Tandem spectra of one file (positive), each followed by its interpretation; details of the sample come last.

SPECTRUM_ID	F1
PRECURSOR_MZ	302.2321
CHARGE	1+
picco 69.0705 int. 159 <C5H9+>
picco 74.0970 int. 1000 <C4H12N+>
picco 81.0703 int. 339 <C6H9+>
picco 95.0859 int. 239 <C7H11+>
picco 101.0599 int. 195 <C5H9O2+>
picco 109.1013 int. 212 <C8H13+>
picco 111.0442 int. 302 <C6H7O2+>
picco 121.1012 int. 176
picco 129.0546 int. 175 <C6H9O3+>
picco 139.1115 int. 249 <C9H15O+>
Annotation: Ion formula probably C16H32NO4+. Retention time: 3.9 min.

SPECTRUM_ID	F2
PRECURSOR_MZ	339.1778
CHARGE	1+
picco 57.0706 int. 150 <C4H9+>
picco 62.9824 int. 454
picco 81.0704 int. 157 <C6H9+>
picco 95.0858 int. 200 <C7H11+>
picco 107.0857 int. 127 <C8H11+>
picco 121.1012 int. 141
picco 123.0804 int. 126 <C8H11O+>
picco 171.1377 int. 663 <C10H19O2+>
picco 172.1410 int. 164
picco 339.1767 int. 1000 <precursor>
Annotation: C16H28NaO6+; most likely C16H28O6 as [M+Na]+. No structure assigned. This ion alone may not settle the call. Retention time: 4.2 min.

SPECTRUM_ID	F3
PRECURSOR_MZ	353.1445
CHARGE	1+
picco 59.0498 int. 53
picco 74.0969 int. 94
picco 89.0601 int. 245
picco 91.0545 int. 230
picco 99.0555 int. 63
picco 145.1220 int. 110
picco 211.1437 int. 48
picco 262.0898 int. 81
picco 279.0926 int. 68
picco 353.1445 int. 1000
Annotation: Composition C25H22P+; not identified further. Retention time: 4.0 min.

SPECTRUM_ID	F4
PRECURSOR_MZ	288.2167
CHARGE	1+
picco 57.0706 int. 281 <C4H9+>
picco 69.0705 int. 280 <C5H9+>
picco 81.0704 int. 269 <C6H9+>
picco 83.0860 int. 299 <C6H11+>
picco 95.0859 int. 337 <C7H11+>
picco 97.1015 int. 192 <C7H13+>
picco 109.1014 int. 326 <C8H13+>
picco 121.1012 int. 163
picco 159.0203 int. 984
picco 215.0829 int. 1000
Annotation: Ion formula probably C15H30NO4+. This scan alone may not settle the call. Retention time: 3.9 min.

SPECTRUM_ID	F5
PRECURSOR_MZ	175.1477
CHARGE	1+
picco 81.0703 int. 199 <C6H9+>
picco 91.0546 int. 147 <C7H7+>
picco 93.0702 int. 198 <C7H9+>
picco 95.0858 int. 159 <C7H11+>
picco 105.0701 int. 196 <C8H9+>
picco 119.0855 int. 340 <C9H11+>
picco 133.1010 int. 373 <C10H13+>
picco 147.1165 int. 201 <C11H15+>
picco 149.0231 int. 708
picco 175.1478 int. 1000 <precursor>
Annotation: Composition C13H19+; not identified further. Possibly formed in the source. Retention time: 3.7 min.

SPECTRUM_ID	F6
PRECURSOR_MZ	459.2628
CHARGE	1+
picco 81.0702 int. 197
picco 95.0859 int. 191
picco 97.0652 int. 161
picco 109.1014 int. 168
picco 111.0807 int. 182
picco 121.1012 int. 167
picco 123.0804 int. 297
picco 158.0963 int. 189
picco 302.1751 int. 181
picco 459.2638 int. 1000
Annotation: Candidate ion formulas, none certain: C29H35N2O3+, score 0.64. If right, neutral C29H34N2O3, [M+H]+. Assuming C29H35N2O3+: assigned ions: 302.1751 C18H24NO3+, 158.0963 C11H12N+, 123.0804 C8H11O+, 111.0807 C7H11O+, 109.1014 C8H13+, 97.0652 C6H9O+, 95.0859 C7H11+, 81.0702 C6H9+. Retention time: 4.0 min.

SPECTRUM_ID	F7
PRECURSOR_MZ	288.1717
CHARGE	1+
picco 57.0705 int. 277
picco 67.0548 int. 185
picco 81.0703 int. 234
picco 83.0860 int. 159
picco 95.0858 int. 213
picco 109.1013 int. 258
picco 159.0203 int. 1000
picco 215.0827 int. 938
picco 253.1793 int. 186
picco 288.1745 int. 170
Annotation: Candidate ion formulas, none certain: C14H27NO3P+, score 0.72. If right, neutral C14H26NO3P, [M+H]+. Assuming C14H27NO3P+: fragments: 215.0827 C10H16O3P+, 159.0203 C6H8O3P+, 109.1013 C8H13+, 95.0858 C7H11+, 83.0860 C6H11+, 81.0703 C6H9+, 67.0548 C5H7+, 57.0705 C4H9+. Retention time: 3.9 min.

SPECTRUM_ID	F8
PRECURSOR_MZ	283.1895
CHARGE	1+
picco 81.0703 int. 511 <C6H9+>
picco 93.0702 int. 310 <C7H9+>
picco 95.0858 int. 656 <C7H11+>
picco 109.1014 int. 486 <C8H13+>
picco 121.0648 int. 595 <C8H9O+>
picco 121.1012 int. 315
picco 149.0959 int. 1000 <C10H13O+>
picco 209.1169 int. 555 <C12H17O3+>
picco 240.2317 int. 909
picco 265.1793 int. 383 <C16H25O3+>
Annotation: C16H27O4+; most likely C16H26O4 as [M+H]+. No structure assigned. Retention time: 4.3 min.

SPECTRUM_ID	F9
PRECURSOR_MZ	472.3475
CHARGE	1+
picco 81.0703 int. 241 <C6H9+>
picco 85.1016 int. 458 <C6H13+>
picco 89.0601 int. 1000 <C4H9O2+>
picco 95.0858 int. 308 <C7H11+>
picco 97.0652 int. 334 <C6H9O+>
picco 99.0443 int. 243 <C5H7O2+>
picco 123.0804 int. 464 <C8H11O+>
picco 125.0961 int. 247 <C8H13O+>
picco 133.0859 int. 479 <C6H13O3+>
picco 140.0679 int. 792
Annotation: Ion formula probably C22H50NO9+. This spectrum alone may not be enough to confirm it. Retention time: 4.1 min.
Candidates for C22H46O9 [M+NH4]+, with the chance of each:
- CCCCCCOCCOCCOCCOCCOCCOCCOCCOCCO 0.08
- CCC(C)CCOCCOCCOCCOCCOCCOCCOCCOCCO 0.04
- something else 0.88

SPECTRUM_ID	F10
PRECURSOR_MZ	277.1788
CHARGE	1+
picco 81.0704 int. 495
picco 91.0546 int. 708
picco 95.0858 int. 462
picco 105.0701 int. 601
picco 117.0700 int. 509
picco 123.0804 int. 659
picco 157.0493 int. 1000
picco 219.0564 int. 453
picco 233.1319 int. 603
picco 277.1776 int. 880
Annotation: Low-mass fragments fit 123.0804 C8H11O+, 117.0700 C9H9+, 105.0701 C8H9+, 95.0858 C7H11+, 91.0546 C7H7+, 81.0704 C6H9+. Retention time: 3.6 min.

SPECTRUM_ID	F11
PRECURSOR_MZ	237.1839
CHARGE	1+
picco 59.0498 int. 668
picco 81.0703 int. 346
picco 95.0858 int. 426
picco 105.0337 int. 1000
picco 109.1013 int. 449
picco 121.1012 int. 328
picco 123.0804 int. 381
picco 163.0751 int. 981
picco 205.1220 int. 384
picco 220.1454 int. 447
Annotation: Low-mass fragments fit 123.0804 C8H11O+, 109.1013 C8H13+, 95.0858 C7H11+, 81.0703 C6H9+. Retention time: 3.7 min.

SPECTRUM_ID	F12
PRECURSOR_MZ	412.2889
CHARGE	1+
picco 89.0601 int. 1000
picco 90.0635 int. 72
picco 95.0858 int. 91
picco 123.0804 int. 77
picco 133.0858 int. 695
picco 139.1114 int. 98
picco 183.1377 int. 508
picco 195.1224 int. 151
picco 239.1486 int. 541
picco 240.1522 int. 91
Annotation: Low-mass fragments fit 139.1114 C9H15O+, 133.0858 C6H13O3+, 123.0804 C8H11O+, 95.0858 C7H11+, 89.0601 C4H9O2+. Candidate ion formulas, none certain: C19H42NO8+, score 0.50. Retention time: 3.5 min.

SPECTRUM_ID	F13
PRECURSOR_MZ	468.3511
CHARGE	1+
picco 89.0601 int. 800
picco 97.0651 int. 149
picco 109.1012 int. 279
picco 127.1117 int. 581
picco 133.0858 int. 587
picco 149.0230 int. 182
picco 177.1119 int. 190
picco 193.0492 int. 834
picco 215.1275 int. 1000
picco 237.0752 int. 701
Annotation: Low-mass fragments fit 149.0230 C8H5O3+, 133.0858 C6H13O3+, 127.1117 C8H15O+, 109.1012 C8H13+, 97.0651 C6H9O+, 89.0601 C4H9O2+. Retention time: 3.5 min.

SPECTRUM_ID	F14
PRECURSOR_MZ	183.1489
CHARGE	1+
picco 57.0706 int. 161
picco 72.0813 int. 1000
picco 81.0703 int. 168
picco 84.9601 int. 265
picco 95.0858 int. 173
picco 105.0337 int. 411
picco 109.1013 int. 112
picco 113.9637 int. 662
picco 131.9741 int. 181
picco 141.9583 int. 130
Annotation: Ion formula probably C10H19N2O+. Much of the strong signal is not assigned to this ion. Retention time: 3.2 min.

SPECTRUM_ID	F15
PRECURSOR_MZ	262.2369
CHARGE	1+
picco 55.0550 int. 65 <C4H7+>
picco 57.0706 int. 68 <C4H9+>
picco 69.0705 int. 71 <C5H9+>
picco 81.0704 int. 88 <C6H9+>
picco 83.0859 int. 122 <C6H11+>
picco 95.0858 int. 107 <C7H11+>
picco 97.1015 int. 62 <C7H13+>
picco 109.1014 int. 66 <C8H13+>
picco 214.2160 int. 388 <C13H28NO+>
picco 262.2373 int. 1000 <precursor>
Annotation: Ion formula probably C14H32NO3+. Retention time: 3.4 min.

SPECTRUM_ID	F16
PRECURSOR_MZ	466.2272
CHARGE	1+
picco 69.0341 int. 1000 <C4H5O+>
picco 70.0374 int. 43
picco 87.0444 int. 194 <C4H7O2+>
picco 89.0600 int. 35
picco 105.0548 int. 37
picco 155.0700 int. 219 <C8H11O3+>
picco 173.0805 int. 76 <C8H13O4+>
picco 191.0911 int. 42 <C8H15O5+>
picco 259.1171 int. 73 <C12H19O6+>
Annotation: [M+NH4]+ of C20H32O11; best candidate, uncertain: CC(O)CC(=O)OC(C)CC(=O)OC(C)CC(=O)OC(C)CC(=O)OC(C)CC(=O)O. Likely class: Carboxylic acids and derivatives. Retention time: 3.7 min.
Candidates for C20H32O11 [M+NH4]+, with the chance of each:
- CC(O)CC(=O)OC(C)CC(=O)OC(C)CC(=O)OC(C)CC(=O)OC(C)CC(=O)O 0.68
- something else 0.32

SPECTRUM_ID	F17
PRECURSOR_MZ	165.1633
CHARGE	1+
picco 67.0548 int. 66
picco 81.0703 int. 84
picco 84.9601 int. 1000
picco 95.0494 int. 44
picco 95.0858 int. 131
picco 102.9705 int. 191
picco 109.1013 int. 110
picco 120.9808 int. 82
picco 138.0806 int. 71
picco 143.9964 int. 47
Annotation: Ion formula probably C12H21+. Much of the strong signal is not assigned to this ion. Retention time: 3.5 min.

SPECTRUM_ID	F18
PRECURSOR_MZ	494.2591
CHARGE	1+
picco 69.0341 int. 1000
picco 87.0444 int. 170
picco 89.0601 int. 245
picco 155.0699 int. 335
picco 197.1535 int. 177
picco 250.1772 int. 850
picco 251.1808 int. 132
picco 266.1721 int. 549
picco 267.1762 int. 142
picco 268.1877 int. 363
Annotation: Low-mass fragments fit 89.0601 C4H9O2+, 87.0444 C4H7O2+. Retention time: 3.7 min.

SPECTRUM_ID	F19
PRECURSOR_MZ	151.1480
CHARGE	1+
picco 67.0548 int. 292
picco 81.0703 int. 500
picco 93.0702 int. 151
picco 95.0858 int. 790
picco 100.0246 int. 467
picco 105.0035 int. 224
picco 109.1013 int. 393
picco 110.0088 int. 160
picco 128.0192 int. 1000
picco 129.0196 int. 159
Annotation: Composition C11H19+; not identified further. Retention time: 3.9 min.

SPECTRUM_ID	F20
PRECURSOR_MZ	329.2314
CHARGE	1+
picco 67.0548 int. 463 <C5H7+>
picco 81.0704 int. 716 <C6H9+>
picco 93.0702 int. 534 <C7H9+>
picco 95.0858 int. 1000 <C7H11+>
picco 97.0653 int. 476 <C6H9O+>
picco 107.0858 int. 511 <C8H11+>
picco 109.1013 int. 652 <C8H13+>
picco 121.1013 int. 779
picco 123.0805 int. 587 <C8H11O+>
picco 293.2107 int. 589 <C18H29O3+>
Annotation: C18H33O5+; most likely C18H32O5 as [M+H]+. No structure assigned. Retention time: 3.7 min.

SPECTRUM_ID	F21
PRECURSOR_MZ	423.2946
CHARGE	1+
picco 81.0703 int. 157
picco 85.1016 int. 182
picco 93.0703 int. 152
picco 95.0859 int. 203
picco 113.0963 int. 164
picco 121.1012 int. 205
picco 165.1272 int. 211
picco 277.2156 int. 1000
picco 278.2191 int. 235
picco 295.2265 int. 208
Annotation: Low-mass fragments fit 165.1272 C11H17O+, 113.0963 C7H13O+, 95.0859 C7H11+, 93.0703 C7H9+, 85.1016 C6H13+, 81.0703 C6H9+. Retention time: 3.4 min.

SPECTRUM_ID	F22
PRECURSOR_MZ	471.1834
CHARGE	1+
picco 89.0601 int. 282 <C4H9O2+>
picco 95.0859 int. 251 <C7H11+>
picco 195.0624 int. 382 <C8H12NaO4+>
picco 213.0730 int. 262 <C8H14NaO5+>
picco 226.1797 int. 1000
picco 227.1832 int. 243
picco 228.1955 int. 369
picco 281.0989 int. 482 <C12H18NaO6+>
picco 299.1090 int. 367
picco 471.1823 int. 559 <precursor>
Annotation: Ion formula probably C20H32NaO11+. This ion alone may not settle the call. Retention time: 3.7 min.

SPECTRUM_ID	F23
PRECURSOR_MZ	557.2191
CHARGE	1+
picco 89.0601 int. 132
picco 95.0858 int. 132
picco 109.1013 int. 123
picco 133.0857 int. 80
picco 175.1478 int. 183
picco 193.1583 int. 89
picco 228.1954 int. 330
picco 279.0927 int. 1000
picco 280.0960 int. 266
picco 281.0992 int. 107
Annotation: Composition C24H38NaO13+; not identified further. This ion alone may not settle the call. Much of the strong signal is not assigned to this ion. Retention time: 4.1 min.

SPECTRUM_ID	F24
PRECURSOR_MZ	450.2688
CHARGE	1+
picco 89.0601 int. 259 <C4H9O2+>
picco 97.1014 int. 342 <C7H13+>
picco 125.0960 int. 504 <C8H13O+>
picco 171.1013 int. 243 <C9H15O3+>
picco 189.1118 int. 479 <C9H17O4+>
picco 227.1273 int. 722 <C12H19O4+>
picco 239.1484 int. 164 <C10H23O6+>
picco 245.1378 int. 1000 <C12H21O5+>
picco 246.1413 int. 192
picco 415.2320 int. 264 <C21H35O8+>
Annotation: Ion formula probably C21H40NO9+. Retention time: 4.0 min.

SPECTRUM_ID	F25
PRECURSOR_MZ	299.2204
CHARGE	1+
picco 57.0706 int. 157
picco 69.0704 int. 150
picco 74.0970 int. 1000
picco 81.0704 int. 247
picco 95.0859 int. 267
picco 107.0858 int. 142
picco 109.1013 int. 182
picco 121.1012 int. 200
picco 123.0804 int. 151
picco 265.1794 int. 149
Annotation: Low-mass fragments fit 123.0804 C8H11O+, 109.1013 C8H13+, 107.0858 C8H11+, 95.0859 C7H11+, 81.0704 C6H9+, 74.0970 C4H12N+. Retention time: 3.8 min.

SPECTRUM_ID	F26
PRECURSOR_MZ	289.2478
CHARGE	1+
picco 81.0703 int. 79 <C6H9+>
picco 95.0858 int. 90 <C7H11+>
picco 109.1013 int. 71 <C8H13+>
picco 175.1478 int. 57 <C13H19+>
picco 180.1743 int. 106 <C12H22N+>
picco 208.1691 int. 59 <C13H22NO+>
picco 226.1796 int. 1000 <C13H24NO2+>
picco 227.1831 int. 171
picco 228.1952 int. 117 <C13H26NO2+>
picco 250.1772 int. 74
Annotation: [M+NH4]+ of C15H29NO3; a weak lead is Gly-C13:0, CCCCCCCCCCCCC(=O)NCC(=O)O or something close to it. Retention time: 3.5 min.

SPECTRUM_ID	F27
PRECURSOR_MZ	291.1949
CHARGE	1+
picco 81.0703 int. 211 <C6H9+>
picco 95.0858 int. 226 <C7H11+>
picco 101.0599 int. 170 <C5H9O2+>
picco 109.0649 int. 199 <C7H9O+>
picco 109.1013 int. 232 <C8H13+>
picco 119.0857 int. 164 <C9H11+>
picco 123.0804 int. 152 <C8H11O+>
picco 149.0959 int. 281 <C10H13O+>
picco 273.1838 int. 299
picco 291.1951 int. 1000 <precursor>
Annotation: Composition C18H27O3+; not identified further. Retention time: 3.2 min.

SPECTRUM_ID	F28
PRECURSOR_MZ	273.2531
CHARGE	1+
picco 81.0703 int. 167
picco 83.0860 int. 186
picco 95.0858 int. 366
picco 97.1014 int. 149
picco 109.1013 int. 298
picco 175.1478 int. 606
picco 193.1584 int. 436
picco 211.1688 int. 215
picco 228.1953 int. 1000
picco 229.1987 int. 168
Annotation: Mass differences fit C2H7N to 228.1953. Low-mass fragments fit 97.1014 C7H13+, 83.0860 C6H11+. Retention time: 3.4 min.

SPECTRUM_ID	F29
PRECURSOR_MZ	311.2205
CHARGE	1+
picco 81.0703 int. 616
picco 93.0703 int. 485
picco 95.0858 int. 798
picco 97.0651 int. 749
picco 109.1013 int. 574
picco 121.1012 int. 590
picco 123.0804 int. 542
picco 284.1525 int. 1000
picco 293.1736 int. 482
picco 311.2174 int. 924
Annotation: Low-mass fragments fit 123.0804 C8H11O+, 109.1013 C8H13+, 97.0651 C6H9O+, 95.0858 C7H11+, 93.0703 C7H9+, 81.0703 C6H9+. Retention time: 3.7 min.

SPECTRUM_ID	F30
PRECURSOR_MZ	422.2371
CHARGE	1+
picco 83.0859 int. 523 <C6H11+>
picco 89.0601 int. 262 <C4H9O2+>
picco 111.0806 int. 443 <C7H11O+>
picco 157.0856 int. 311 <C8H13O3+>
picco 175.0961 int. 605 <C8H15O4+>
picco 213.1118 int. 886 <C11H17O4+>
picco 227.1273 int. 349 <C12H19O4+>
picco 231.1222 int. 1000 <C11H19O5+>
picco 245.1380 int. 363 <C12H21O5+>
picco 387.2003 int. 438
Annotation: Ion formula probably C19H36NO9+. Retention time: 3.6 min.

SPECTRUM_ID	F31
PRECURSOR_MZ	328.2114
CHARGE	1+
picco 57.0706 int. 509 <C4H9+>
picco 81.0703 int. 618 <C6H9+>
picco 95.0859 int. 694 <C7H11+>
picco 107.0857 int. 521 <C8H11+>
picco 109.1013 int. 708 <C8H13+>
picco 121.1012 int. 570
picco 229.1583 int. 545 <C16H21O+>
picco 275.1637 int. 1000 <C17H23O3+>
picco 293.1743 int. 669 <C17H25O4+>
picco 293.2104 int. 750
Annotation: Ion formula probably C17H30NO5+. Retention time: 4.1 min.

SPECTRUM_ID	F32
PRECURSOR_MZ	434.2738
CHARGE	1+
picco 67.0548 int. 371 <C5H7+>
picco 97.0652 int. 212 <C6H9O+>
picco 97.1014 int. 285 <C7H13+>
picco 109.1013 int. 647 <C8H13+>
picco 125.0961 int. 445 <C8H13O+>
picco 189.1119 int. 449 <C9H17O4+>
picco 227.1273 int. 1000 <C12H19O4+>
picco 229.1430 int. 618 <C12H21O4+>
picco 245.1380 int. 609 <C12H21O5+>
picco 399.2370 int. 529 <C21H35O7+>
Annotation: C21H40NO8+; most likely C21H36O8 as [M+NH4]+. No structure assigned. Retention time: 4.3 min.

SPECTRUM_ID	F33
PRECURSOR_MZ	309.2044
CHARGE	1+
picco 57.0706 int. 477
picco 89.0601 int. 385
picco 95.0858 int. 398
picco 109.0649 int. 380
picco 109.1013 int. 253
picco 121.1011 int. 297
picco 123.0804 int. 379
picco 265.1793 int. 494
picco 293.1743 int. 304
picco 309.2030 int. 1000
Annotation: Low-mass fragments fit 123.0804 C8H11O+, 109.1013 C8H13+, 109.0649 C7H9O+, 95.0858 C7H11+, 89.0601 C4H9O2+. Retention time: 4.2 min.

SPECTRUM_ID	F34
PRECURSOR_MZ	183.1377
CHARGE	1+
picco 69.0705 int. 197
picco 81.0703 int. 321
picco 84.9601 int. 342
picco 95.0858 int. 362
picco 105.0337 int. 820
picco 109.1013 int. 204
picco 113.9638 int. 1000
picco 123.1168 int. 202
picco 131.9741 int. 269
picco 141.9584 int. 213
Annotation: Composition C11H19O2+; not identified further. Much of the strong signal is not assigned to this ion. Retention time: 3.3 min.

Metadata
Acquired on: Q Exactive
Run type: blank
Project: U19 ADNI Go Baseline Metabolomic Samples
Tags: plasma
